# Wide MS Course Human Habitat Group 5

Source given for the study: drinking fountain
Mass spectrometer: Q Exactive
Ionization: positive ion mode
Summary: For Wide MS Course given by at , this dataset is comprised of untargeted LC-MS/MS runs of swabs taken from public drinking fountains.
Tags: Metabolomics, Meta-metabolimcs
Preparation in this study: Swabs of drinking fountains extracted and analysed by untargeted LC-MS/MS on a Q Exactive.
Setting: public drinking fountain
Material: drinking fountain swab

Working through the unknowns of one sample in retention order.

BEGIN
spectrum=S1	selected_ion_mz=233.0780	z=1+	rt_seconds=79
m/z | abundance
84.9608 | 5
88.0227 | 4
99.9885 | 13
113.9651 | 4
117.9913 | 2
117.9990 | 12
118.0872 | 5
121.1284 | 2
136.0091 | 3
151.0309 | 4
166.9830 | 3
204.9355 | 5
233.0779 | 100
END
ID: Ion formula C11H14NaO4+; adduct and structure open. Another ion of the same compound would help confirm this.

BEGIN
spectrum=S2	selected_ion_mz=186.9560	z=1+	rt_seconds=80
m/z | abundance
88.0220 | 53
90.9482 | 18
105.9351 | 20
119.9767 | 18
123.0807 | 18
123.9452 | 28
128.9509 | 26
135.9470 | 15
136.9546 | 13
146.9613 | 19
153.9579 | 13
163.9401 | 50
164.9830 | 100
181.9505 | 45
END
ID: Reads as inorganic or metal-containing ion. Confidence 0.80.

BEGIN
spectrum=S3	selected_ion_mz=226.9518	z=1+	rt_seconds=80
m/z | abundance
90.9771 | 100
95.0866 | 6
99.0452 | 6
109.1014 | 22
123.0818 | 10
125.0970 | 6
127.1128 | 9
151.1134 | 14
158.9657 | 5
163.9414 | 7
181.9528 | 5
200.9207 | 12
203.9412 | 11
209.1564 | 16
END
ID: No confident match or formula.
